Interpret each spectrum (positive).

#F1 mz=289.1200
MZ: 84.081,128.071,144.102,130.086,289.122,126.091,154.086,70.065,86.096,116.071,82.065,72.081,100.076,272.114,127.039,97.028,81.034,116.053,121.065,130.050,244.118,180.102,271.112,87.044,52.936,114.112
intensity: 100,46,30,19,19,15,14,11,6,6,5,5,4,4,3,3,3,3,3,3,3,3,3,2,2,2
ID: Formula candidates: C12H21N2O4S+, score 0.57. If right, neutral C12H20N2O4S, [M+H]+. Assuming C12H21N2O4S+: peaks explained: 154.086 C8H12NO2+, 144.102 C7H14NO2+, 130.086 C6H12NO2+, 128.071 C6H10NO2+, 126.091 C7H12NO+, 116.071 C5H10NO2+, 86.096 C5H12N+, 84.081 C5H10N+, 82.065 C5H8N+, 72.081 C4H10N+, 70.065 C4H8N+. It comes off at 0.5 min.

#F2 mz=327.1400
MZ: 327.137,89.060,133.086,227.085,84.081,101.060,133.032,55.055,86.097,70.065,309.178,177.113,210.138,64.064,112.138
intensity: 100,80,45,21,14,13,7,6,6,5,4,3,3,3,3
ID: Formula candidates: C11H23N2O9+, score 0.10. Low-mass fragments fit 101.060 C5H9O2+, 89.060 C4H9O2+, 86.097 C5H12N+, 84.081 C5H10N+, 70.065 C4H8N+, 55.055 C4H7+. It comes off at 2.2 min.

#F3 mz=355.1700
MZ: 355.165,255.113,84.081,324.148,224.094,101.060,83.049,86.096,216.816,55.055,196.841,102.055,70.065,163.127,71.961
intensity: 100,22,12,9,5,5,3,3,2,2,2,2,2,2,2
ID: Low-mass fragments fit 102.055 C4H8NO2+, 101.060 C5H9O2+, 86.096 C5H12N+, 84.081 C5H10N+, 83.049 C5H7O+, 70.065 C4H8N+, 55.055 C4H7+. It comes off at 2.3 min.

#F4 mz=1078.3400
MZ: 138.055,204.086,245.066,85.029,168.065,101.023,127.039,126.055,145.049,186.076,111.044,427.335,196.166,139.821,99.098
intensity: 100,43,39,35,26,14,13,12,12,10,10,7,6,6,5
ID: Low-mass fragments fit 138.055 C7H8NO2+, 127.039 C6H7O3+, 126.055 C6H8NO2+, 111.044 C6H7O2+, 101.023 C4H5O3+, 85.029 C4H5O2+. It comes off at 2.9 min.

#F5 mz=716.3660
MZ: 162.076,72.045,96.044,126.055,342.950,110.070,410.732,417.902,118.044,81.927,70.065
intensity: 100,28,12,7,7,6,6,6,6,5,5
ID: Low-mass fragments fit 96.044 C5H6NO+, 72.045 C3H6NO+. It comes off at 3.8 min.

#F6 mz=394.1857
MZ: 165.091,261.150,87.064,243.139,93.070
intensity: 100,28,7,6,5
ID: Tentative composition C20H28NO7+. Confidence 0.88. It comes off at 3.9 min.
Fragment ions: 261.150 = C16H21O3+ | 243.139 = C16H19O2+ | 165.091 = C10H13O2+ | 93.070 = C7H9+

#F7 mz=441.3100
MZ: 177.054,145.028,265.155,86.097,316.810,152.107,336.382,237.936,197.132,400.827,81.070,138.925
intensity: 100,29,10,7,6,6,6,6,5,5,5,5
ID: Ion C27H41N2O3+, likely [M+H]+ of C27H40N2O3; structure open. Confidence 0.71. It comes off at 3.9 min.
Candidates for C27H40N2O3 [M+H]+, with the chance of each: COc1cc(C=CC(=O)NCCCCCNC23CC4CC(C)(CC(C)(C4)C2)C3)ccc1O, p=0.49 | other, p=0.51
Fragment ions: 265.155 = C14H21N2O3+ | 197.132 = C15H17+ | 177.054 = C10H9O3+ | 152.107 = C9H14NO+ | 145.028 = C9H5O2+ | 86.097 = C5H12N+ | 81.070 = C6H9+

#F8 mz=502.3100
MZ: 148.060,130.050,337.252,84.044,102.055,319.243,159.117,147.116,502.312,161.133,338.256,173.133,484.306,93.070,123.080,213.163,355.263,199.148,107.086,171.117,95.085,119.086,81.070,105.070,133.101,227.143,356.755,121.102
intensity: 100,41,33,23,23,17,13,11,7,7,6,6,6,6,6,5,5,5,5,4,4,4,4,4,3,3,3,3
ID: Formula candidates: C26H49NO4PS+, score 0.09. Low-mass fragments fit 173.133 C13H17+, 161.133 C12H17+, 159.117 C12H15+, 147.116 C11H15+, 130.050 C5H8NO3+, 123.080 C8H11O+, 102.055 C4H8NO2+, 93.070 C7H9+, 84.044 C4H6NO+. It comes off at 4.0 min.

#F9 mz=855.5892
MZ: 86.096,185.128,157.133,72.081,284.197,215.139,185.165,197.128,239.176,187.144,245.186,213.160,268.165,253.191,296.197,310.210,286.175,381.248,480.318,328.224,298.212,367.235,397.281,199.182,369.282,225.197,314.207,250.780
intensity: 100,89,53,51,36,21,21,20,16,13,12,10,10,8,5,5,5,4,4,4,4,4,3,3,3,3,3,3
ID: Low-mass fragments fit 157.133 C8H17N2O+, 86.096 C5H12N+, 72.081 C4H10N+. It comes off at 4.9 min.

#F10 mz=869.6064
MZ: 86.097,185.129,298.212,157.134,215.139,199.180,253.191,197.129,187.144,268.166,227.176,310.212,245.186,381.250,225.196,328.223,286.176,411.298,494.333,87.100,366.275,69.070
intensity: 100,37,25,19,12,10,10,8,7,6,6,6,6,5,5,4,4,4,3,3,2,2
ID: Low-mass fragments fit 157.134 C8H17N2O+, 86.097 C5H12N+. It comes off at 5.1 min.

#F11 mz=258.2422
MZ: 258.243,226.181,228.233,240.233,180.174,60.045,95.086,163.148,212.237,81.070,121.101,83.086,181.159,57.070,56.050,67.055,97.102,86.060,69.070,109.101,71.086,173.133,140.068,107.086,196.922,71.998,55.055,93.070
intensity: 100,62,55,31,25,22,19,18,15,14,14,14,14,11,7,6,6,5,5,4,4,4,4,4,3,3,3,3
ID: Ion formula C15H32NO2+; adduct and structure open. Confidence 1.00. It comes off at 5.1 min.
Fragment ions: 258.243 = C15H32NO2+ precursor | 240.233 = C15H30NO+ (loss of H2O) | 228.233 = C14H30NO+ (loss of CH2O) | 212.237 = C14H30N+ (loss of CH2O2) | 181.159 = C12H21O+ (loss of C3H11NO) | 180.174 = C12H22N+ (loss of C3H10O2) | 163.148 = C12H19+ (loss of C3H13NO2) | 121.101 = C9H13+ | 109.101 = C8H13+ | 107.086 = C8H11+ | 97.102 = C7H13+ | 95.086 = C7H11+ | 93.070 = C7H9+ | 86.060 = C4H8NO+ | 83.086 = C6H11+ | 81.070 = C6H9+ | 71.086 = C5H11+ | 69.070 = C5H9+ | 67.055 = C5H7+ | 60.045 = C2H6NO+ | 57.070 = C4H9+ | 56.050 = C3H6N+ | 55.055 = C4H7+

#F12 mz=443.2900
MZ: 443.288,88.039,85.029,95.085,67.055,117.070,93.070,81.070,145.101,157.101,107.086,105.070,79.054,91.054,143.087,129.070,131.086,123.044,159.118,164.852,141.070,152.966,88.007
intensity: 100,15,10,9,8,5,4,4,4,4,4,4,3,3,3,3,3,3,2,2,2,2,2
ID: Tentative composition C26H39N2O4+. Confidence 0.75. It comes off at 5.3 min.
Fragment ions: 443.288 = C26H39N2O4+ precursor | 159.118 = C12H15+ | 157.101 = C12H13+ | 145.101 = C11H13+ | 141.070 = C11H9+ | 131.086 = C10H11+ | 129.070 = C10H9+ | 123.044 = C7H7O2+ | 117.070 = C9H9+ | 107.086 = C8H11+ | 105.070 = C8H9+ | 95.085 = C7H11+ | 93.070 = C7H9+ | 91.054 = C7H7+ | 88.039 = C3H6NO2+ | 85.029 = C4H5O2+ | 81.070 = C6H9+ | 79.054 = C6H7+ | 67.055 = C5H7+

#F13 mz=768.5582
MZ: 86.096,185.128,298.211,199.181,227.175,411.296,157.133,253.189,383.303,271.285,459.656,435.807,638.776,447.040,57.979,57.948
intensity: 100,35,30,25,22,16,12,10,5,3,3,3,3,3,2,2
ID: Low-mass fragments fit 157.133 C8H17N2O+, 86.096 C5H12N+. It comes off at 5.3 min.

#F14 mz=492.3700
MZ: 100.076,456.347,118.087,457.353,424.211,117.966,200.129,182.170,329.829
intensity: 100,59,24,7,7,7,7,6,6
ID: [M+H]+ of C29H49NO5; a weak lead is Val-UDCA, CC(C)C(NC(=O)CCC(C)C1CCC2C3C(O)CC4CC(O)CCC4(C)C3CCC12C)C(=O)O or something close to it. Class: Steroids and steroid derivatives. Confidence 0.63. It comes off at 5.3 min.
Fragment ions: 456.347 = C29H46NO3+ (loss of 2 H2O) | 200.129 = C10H18NO3+ | 118.087 = C5H12NO2+ | 100.076 = C5H10NO+

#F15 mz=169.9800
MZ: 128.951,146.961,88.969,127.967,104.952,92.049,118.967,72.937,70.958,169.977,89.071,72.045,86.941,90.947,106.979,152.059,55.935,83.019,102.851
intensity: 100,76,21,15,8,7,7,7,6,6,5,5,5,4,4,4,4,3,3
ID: Likely inorganic or metal-containing ion. Confidence 0.80. It comes off at 8.3 min.

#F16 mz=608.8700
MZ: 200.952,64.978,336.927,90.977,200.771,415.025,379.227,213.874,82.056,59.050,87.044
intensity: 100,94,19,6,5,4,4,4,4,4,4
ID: Likely inorganic or metal-containing ion. Confidence 0.80. It comes off at 8.9 min.

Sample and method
Sample origin: Rattus norvegicus
Instrument: Q Exactive
Preparation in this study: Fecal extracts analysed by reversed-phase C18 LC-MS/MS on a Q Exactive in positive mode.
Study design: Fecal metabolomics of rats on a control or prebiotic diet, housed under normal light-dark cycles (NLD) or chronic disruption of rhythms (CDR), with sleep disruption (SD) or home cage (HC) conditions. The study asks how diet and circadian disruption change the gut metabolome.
Material: feces
Treatment: prebiotic diet
Title: ONR Primary - Rat - fecal
Repository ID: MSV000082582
